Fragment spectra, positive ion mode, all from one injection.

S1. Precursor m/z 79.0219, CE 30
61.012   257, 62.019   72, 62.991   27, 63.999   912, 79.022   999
Tentative composition C2H7OS+. Elutes at 9.8 min.
Peak formulas, by exact mass: 79.022 = C2H7OS+ precursor | 61.012 = C2H5S+ (loss of H2O)
Structure candidates for C2H6OS [M+H]+, most likely first: Dimethyl sulfoxide, C[S+](C)[O-] (0.41) | 2-Mercaptoethanol, OCCS (0.04) | not listed (0.55)

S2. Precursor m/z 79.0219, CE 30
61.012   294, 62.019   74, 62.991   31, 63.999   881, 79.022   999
Tentative composition C2H7OS+. Elutes at 9.9 min.
Peak formulas, by exact mass: 79.022 = C2H7OS+ precursor | 61.012 = C2H5S+ (loss of H2O)
Structure candidates for C2H6OS [M+H]+, most likely first: Dimethyl sulfoxide, C[S+](C)[O-] (0.41) | 2-Mercaptoethanol, OCCS (0.04) | not listed (0.55)

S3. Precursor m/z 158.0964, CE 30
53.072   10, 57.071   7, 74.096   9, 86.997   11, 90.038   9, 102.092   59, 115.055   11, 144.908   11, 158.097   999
Tentative composition C11H12N+. This scan alone may not settle the call. Elutes at 9.8 min.

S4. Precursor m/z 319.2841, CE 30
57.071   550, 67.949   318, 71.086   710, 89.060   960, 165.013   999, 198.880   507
Composition C18H39O4+; not identified further. Elutes at 9.7 min.
Peak formulas, by exact mass: 71.086 = C5H11+ | 57.071 = C4H9+

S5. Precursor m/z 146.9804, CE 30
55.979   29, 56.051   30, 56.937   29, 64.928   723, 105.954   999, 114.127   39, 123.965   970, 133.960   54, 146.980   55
Likely inorganic or metal-containing ion. Elutes at 9.8 min.

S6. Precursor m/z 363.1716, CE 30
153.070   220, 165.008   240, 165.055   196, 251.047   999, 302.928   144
[M+H]+ of C20H27O4P, probably 2-Ethylhexyl diphenyl phosphate, CCCCC(CC)COP(=O)(Oc1ccccc1)Oc1ccccc1. Elutes at 9.9 min.
Peak formulas, by exact mass: 251.047 = C12H12O4P+ | 153.070 = C12H9+
Structure candidates for C20H27O4P [M+H]+, most likely first: 2-Ethylhexyl diphenyl phosphate, CCCCC(CC)COP(=O)(Oc1ccccc1)Oc1ccccc1 (0.71) | 2-ethylhexyl (4-phenylphenyl) hydrogen phosphate, CCCCC(CC)COP(=O)(O)Oc1ccc(-c2ccccc2)cc1 (0.03) | not listed (0.26)

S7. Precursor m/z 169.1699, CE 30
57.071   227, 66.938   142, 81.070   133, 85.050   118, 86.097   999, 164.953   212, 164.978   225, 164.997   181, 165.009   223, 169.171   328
C10H21N2+; most likely C10H20N2 as [M+H]+. No structure assigned. This scan alone may not settle the call. Elutes at 9.9 min.
Peak formulas, by exact mass: 169.171 = C10H21N2+ precursor | 86.097 = C5H12N+ (loss of C5H9N) | 81.070 = C6H9+ (loss of C4H12N2) | 57.071 = C4H9+

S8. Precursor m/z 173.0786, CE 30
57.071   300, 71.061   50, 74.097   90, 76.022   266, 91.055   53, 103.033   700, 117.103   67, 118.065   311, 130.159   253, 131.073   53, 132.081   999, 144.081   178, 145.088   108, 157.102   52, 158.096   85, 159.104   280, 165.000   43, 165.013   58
Fragments with one fitting formula: 57.071 C4H9+. Formula: undetermined. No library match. The spectrum may be mixed. Elutes at 9.8 min.

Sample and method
Species: Homo sapiens
Mass spectrometer: Thermo Q Exactive Orbitrap
Material: cultured cells
Treatment: normoxia (control)
Time: 24 h
Strain: 5637 bladder cancer cell line
Method: positive mode, reversed phase
Sample: sample source: 5637 cells
Study: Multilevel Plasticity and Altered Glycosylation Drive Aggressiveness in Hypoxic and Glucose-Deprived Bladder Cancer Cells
